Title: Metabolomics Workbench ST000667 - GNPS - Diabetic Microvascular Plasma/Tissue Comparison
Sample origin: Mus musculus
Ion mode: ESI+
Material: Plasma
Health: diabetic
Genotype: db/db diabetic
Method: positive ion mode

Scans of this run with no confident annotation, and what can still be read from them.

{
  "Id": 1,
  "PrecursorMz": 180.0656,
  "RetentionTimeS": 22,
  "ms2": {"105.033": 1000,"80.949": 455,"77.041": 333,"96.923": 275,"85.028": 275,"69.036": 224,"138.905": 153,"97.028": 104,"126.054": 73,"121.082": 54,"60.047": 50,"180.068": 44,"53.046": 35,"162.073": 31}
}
Tentative composition C9H10NO3+. The call may need more than this one scan.

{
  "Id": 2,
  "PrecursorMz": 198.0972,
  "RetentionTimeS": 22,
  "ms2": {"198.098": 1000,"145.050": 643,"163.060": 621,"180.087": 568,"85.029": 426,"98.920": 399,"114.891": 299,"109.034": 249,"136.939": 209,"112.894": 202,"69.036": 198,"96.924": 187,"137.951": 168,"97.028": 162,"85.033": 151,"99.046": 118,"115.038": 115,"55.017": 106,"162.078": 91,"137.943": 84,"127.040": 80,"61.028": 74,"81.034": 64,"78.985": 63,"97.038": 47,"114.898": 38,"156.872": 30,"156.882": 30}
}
Tentative composition C6H16NO6+. Estimated probability 0.82.
Annotated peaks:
- 198.098 = C6H16NO6+ precursor
- 180.087 = C6H14NO5+ loss of H2O
- 163.060 = C6H11O5+ loss of H2O + NH3
- 145.050 = C6H9O4+ loss of 2 H2O + NH3
- 127.040 = C6H7O3+ loss of H9NO3
- 115.038 = C5H7O3+ loss of CH9NO3
- 97.028 = C5H5O2+
- 85.029 = C4H5O2+
- 81.034 = C5H5O+
- 61.028 = C2H5O2+

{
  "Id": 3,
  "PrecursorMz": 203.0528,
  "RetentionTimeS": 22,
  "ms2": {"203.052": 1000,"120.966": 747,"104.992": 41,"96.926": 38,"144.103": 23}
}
Tentative composition C6H12NaO6+. Another ion of the same compound would help confirm this.

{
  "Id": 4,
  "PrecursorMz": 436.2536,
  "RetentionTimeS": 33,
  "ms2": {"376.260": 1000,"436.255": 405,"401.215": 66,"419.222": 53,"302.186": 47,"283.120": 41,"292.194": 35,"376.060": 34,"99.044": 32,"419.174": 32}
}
Tentative composition C20H38NO9+. The call may need more than this one scan. Some main peaks are unassigned, so the spectrum may be mixed.

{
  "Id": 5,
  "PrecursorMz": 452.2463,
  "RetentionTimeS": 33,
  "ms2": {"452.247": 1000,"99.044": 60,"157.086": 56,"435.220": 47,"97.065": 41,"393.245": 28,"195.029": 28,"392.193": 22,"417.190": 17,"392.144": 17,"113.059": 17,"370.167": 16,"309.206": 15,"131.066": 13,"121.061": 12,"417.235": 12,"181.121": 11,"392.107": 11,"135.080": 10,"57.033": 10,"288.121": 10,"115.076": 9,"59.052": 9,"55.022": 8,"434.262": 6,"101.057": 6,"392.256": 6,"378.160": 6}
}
Mass differences fit NH3 to 435.220. By mass alone: 115.076 C6H11O2+, 57.033 C3H5O+.

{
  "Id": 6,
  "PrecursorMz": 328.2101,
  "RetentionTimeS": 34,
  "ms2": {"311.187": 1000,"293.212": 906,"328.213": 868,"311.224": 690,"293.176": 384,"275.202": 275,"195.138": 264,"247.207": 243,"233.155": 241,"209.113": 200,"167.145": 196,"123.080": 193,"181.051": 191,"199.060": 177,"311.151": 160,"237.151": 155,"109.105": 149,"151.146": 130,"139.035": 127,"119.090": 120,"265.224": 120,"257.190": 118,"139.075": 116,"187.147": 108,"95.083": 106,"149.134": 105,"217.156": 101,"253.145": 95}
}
Tentative composition C17H30NO5+.

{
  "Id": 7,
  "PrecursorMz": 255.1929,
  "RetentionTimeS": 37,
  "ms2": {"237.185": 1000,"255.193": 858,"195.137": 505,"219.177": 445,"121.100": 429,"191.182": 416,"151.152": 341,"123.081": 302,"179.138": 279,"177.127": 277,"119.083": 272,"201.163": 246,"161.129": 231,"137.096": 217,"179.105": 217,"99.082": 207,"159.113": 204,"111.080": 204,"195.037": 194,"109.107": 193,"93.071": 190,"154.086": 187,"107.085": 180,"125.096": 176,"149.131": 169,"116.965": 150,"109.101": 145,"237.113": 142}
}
Mass differences fit 3 H2O to 201.163. By mass alone: 107.085 C8H11+.

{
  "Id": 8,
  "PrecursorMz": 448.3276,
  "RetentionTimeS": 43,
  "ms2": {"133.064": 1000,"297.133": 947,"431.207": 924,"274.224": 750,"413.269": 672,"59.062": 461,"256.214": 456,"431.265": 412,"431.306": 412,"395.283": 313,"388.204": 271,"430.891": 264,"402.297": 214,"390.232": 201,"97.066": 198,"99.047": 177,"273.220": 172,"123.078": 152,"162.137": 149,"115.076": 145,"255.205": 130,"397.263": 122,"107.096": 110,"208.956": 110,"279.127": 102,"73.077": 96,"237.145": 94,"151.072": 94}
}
By mass alone: 115.076 C6H11O2+, 97.066 C6H9O+.

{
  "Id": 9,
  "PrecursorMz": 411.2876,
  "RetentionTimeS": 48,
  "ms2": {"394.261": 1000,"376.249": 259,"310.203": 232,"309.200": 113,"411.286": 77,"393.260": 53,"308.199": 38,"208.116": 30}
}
Tentative formulas, best first: C19H43N2O5S+ (score 0.29, explains 55%); C22H40ClN4O+ (score 0.11, explains 68%). Mass differences fit NH3 to 394.261.

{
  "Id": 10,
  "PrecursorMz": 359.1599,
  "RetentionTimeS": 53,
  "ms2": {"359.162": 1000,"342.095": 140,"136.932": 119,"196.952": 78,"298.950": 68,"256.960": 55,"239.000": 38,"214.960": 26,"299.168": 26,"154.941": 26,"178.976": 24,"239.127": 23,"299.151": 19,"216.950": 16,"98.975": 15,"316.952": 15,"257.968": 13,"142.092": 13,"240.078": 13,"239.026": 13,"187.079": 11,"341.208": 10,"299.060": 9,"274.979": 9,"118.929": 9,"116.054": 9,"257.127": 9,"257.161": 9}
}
Ion formula C22H24NaO3+; adduct and structure open. Another ion of the same compound would help confirm this.

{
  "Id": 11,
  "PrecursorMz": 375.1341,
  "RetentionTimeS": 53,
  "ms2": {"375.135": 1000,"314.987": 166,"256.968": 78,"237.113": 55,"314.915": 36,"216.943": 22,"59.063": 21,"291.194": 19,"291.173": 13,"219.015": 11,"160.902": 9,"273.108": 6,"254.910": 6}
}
Ion formula C22H24KO3+; adduct and structure open. Another ion of the same compound would help confirm this.

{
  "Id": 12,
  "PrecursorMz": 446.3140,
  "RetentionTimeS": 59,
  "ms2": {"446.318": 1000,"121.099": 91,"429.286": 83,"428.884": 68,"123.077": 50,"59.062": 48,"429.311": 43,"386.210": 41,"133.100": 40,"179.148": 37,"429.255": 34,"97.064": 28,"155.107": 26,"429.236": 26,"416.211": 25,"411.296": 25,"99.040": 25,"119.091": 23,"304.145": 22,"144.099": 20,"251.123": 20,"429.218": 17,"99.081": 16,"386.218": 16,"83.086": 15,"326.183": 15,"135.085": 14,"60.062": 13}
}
By mass alone: 83.086 C6H11+.

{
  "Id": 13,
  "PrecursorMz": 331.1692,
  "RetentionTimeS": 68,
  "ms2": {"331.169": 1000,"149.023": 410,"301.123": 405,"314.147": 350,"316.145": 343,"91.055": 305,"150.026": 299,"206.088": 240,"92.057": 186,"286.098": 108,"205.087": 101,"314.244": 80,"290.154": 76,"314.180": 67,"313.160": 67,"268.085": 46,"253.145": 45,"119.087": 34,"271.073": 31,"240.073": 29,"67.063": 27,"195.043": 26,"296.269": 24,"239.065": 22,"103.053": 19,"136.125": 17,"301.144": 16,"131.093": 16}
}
Mass differences fit H2O to 313.160. By mass alone: 91.055 C7H7+.

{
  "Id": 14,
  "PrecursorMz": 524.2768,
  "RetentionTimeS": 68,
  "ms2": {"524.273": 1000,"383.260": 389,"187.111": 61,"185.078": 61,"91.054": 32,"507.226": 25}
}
Mass differences fit C2H8NO4P to 383.260. By mass alone: 91.054 C7H7+.

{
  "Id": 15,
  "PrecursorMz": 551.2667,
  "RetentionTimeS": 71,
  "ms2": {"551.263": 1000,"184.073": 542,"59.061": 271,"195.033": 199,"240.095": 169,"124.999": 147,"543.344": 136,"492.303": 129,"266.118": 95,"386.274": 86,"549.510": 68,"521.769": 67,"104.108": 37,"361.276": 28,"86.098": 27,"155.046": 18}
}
By mass alone: 104.108 C5H14NO+, 59.061 C2H7N2+.

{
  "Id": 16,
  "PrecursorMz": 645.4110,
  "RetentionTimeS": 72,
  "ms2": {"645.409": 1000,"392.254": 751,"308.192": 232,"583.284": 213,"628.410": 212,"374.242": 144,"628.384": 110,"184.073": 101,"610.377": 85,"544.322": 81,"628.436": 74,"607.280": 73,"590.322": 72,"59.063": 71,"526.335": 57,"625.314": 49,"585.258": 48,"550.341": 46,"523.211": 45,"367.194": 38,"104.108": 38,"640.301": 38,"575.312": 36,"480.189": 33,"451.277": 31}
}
Mass differences fit NH3 to 628.384, H2O + NH3 to 610.377.

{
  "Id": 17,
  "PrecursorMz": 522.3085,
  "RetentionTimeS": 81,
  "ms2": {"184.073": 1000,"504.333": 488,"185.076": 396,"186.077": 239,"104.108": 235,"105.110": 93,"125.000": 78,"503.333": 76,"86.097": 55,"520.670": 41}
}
By mass alone: 104.108 C5H14NO+, 86.097 C5H12N+.

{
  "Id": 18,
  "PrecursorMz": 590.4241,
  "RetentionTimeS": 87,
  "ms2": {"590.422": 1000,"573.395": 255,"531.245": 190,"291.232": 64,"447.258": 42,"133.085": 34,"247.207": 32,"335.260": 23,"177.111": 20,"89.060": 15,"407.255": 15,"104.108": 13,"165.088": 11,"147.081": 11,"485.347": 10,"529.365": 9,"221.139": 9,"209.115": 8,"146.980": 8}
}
By mass alone: 104.108 C5H14NO+, 89.060 C4H9O2+.

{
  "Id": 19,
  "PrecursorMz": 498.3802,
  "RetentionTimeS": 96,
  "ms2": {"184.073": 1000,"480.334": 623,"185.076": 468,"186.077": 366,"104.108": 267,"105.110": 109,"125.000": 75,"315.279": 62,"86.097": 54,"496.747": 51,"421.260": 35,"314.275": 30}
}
By mass alone: 104.108 C5H14NO+, 86.097 C5H12N+.
